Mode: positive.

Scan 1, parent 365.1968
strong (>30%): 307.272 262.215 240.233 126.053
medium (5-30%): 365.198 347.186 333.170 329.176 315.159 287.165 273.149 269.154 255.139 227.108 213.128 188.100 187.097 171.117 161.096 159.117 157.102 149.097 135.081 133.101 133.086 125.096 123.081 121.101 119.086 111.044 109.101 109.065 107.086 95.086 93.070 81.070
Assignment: Ion C20H29O6+, likely [M+H]+ of C20H28O6; structure open. Observed at 8.6 min.

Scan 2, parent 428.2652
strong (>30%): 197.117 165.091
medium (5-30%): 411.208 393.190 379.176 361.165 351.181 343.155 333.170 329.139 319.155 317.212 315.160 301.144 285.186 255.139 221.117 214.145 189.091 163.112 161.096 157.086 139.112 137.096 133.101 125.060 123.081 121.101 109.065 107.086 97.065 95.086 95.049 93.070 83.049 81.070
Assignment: Ion C22H38NO7+, likely [M+H]+ of C22H37NO7; structure open. Confidence 0.85. Observed at 8.6 min.
Annotated peaks: m/z 81.070 C6H9+ | m/z 83.049 C5H7O+ | m/z 93.070 C7H9+ | m/z 95.049 C6H7O+ | m/z 95.086 C7H11+ | m/z 97.065 C6H9O+ | m/z 107.086 C8H11+ | m/z 109.065 C7H9O+ | m/z 121.101 C9H13+ | m/z 123.081 C8H11O+ | m/z 125.060 C7H9O2+ | m/z 133.101 C10H13+ | m/z 137.096 C9H13O+ | m/z 139.112 C9H15O+ | m/z 157.086 C8H13O3+ | m/z 161.096 C11H13O+ | m/z 163.112 C11H15O+ | m/z 165.091 C10H13O2+ | m/z 189.091 C12H13O2+ | m/z 197.117 C11H17O3+ | m/z 214.145 C11H20NO3+ | m/z 221.117 C13H17O3+ | m/z 285.186 C19H25O2+ (C3H13NO5 lost) | m/z 315.160 C19H23O4+ (C3H15NO3 lost) | m/z 317.212 C20H29O3+ (C2H9NO4 lost) | m/z 333.170 C19H25O5+ (C3H13NO2 lost) | m/z 351.181 C19H27O6+ (C3H11NO lost)

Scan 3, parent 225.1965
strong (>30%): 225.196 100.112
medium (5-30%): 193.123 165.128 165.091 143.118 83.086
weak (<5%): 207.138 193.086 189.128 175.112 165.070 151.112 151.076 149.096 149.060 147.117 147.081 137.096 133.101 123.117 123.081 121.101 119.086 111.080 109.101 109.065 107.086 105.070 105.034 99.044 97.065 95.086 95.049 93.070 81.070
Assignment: [M+H]+ of C13H24N2O, probably Dicyclohexylurea, O=C(NC1CCCCC1)NC1CCCCC1. Confidence 0.70. Observed at 8.7 min.
Candidates for C13H24N2O [M+H]+, with the chance of each: 70% Dicyclohexylurea, O=C(NC1CCCCC1)NC1CCCCC1 | 30% other
Annotated peaks: m/z 81.070 C6H9+ (C7H16N2O lost) | m/z 83.086 C6H11+ (piece *C1CCCCC1) | m/z 93.070 C7H9+ (C6H16N2O lost) | m/z 95.049 C6H7O+ (C7H18N2 lost) | m/z 95.086 C7H11+ (C6H14N2O lost) | m/z 97.065 C6H9O+ (C7H16N2 lost) | m/z 100.112 C6H14N+ (piece *NC1CCCCC1) | m/z 105.034 C7H5O+ (C6H20N2 lost) | m/z 105.070 C8H9+ (C5H16N2O lost) | m/z 107.086 C8H11+ (C5H14N2O lost) | m/z 109.065 C7H9O+ (C6H16N2 lost) | m/z 109.101 C8H13+ (C5H12N2O lost) | m/z 111.080 C7H11O+ (C6H14N2 lost) | m/z 119.086 C9H11+ (C4H14N2O lost) | m/z 121.101 C9H13+ (C4H12N2O lost) | m/z 123.081 C8H11O+ (C5H14N2 lost) | m/z 123.117 C9H15+ (C4H10N2O lost) | m/z 133.101 C10H13+ (C3H12N2O lost) | m/z 137.096 C9H13O+ (C4H12N2 lost) | m/z 143.118 C7H15N2O+ (piece *NC(=O)NC1CCCCC1) | m/z 147.117 C11H15+ (C2H10N2O lost) | m/z 151.112 C10H15O+ (C3H10N2 lost) | m/z 165.128 C11H17O+ (C2H8N2 lost) | m/z 225.196 C13H25N2O+ precursor

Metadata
Source given for the study: environmental samples
Mass spectrometer: Q Exactive
Study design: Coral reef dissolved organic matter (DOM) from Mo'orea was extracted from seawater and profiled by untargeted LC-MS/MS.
Sample metadata: setting: coral reef, Mo'orea; method: Q Exactive LC-MS/MS, PPL extract; material: seawater DOM (PPL extract)
Project: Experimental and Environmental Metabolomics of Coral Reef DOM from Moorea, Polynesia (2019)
